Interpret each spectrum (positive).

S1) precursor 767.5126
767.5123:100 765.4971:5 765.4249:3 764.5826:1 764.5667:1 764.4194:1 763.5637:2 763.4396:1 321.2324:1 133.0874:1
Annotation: Tentative composition C37H76NaO14+. This ion alone may not settle the call. Retention time: 361 s.

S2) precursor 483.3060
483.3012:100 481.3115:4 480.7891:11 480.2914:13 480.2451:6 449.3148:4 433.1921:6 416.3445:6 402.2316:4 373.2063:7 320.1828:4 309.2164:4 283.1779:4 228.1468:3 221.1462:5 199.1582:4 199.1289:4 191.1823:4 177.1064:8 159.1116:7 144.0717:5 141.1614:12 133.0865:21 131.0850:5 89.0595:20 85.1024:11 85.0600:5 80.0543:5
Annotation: Fragments with one fitting formula: 133.0865 C6H13O3+, 131.0850 C10H11+, 89.0595 C4H9O2+. Often a marker: 133.0865 (polyethylene glycol unit), 89.0595 (polyethylene glycol unit); isomers are possible. Retention time: 359 s.

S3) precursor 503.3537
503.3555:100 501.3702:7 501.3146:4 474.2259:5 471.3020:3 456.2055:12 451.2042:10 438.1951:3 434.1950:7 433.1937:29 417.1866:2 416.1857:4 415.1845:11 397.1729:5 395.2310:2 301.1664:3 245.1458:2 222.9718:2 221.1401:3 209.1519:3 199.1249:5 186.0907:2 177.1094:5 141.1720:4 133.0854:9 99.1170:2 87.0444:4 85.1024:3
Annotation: Fragments with one fitting formula: 99.1170 C7H15+, 87.0444 C4H7O2+. Retention time: 359 s.

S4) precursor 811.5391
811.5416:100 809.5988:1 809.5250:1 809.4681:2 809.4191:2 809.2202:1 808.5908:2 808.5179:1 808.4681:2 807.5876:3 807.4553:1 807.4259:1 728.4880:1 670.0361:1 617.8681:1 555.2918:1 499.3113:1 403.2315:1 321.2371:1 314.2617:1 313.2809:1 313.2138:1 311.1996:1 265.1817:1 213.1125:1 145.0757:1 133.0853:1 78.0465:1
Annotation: Fragments with one fitting formula: 145.0757 C9H9N2+. Retention time: 360 s.

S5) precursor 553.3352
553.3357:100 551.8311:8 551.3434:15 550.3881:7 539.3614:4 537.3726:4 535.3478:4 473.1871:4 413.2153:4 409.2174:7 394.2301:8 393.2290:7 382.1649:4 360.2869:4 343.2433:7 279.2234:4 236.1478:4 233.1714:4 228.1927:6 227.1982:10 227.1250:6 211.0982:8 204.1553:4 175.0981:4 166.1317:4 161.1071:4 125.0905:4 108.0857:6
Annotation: Tentative composition C30H49O9+. A better scan would help confirm this. Retention time: 368 s.

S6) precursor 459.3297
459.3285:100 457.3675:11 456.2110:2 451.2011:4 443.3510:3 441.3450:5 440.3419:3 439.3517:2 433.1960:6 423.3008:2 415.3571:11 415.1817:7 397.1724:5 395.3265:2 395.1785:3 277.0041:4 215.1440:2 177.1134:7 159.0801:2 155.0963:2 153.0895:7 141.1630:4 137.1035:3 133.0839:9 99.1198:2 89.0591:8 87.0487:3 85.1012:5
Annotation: Tentative composition C23H48NaO7+. This ion alone may not settle the call. Retention time: 359 s.

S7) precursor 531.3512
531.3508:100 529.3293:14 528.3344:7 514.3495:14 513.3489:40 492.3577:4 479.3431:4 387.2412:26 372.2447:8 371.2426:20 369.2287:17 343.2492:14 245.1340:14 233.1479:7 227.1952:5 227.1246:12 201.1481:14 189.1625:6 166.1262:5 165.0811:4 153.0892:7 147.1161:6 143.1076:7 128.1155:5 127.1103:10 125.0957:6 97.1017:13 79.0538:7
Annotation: Tentative composition C26H52NaO9+. This ion alone may not settle the call. Retention time: 367 s.

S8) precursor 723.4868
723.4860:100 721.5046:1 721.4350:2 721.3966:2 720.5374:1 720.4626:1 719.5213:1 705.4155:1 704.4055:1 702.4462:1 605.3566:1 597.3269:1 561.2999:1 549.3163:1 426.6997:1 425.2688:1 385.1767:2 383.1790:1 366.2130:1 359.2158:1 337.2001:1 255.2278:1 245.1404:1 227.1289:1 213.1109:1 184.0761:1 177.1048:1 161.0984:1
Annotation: Tentative composition C35H72NaO13+. This ion alone may not settle the call. Retention time: 360 s.
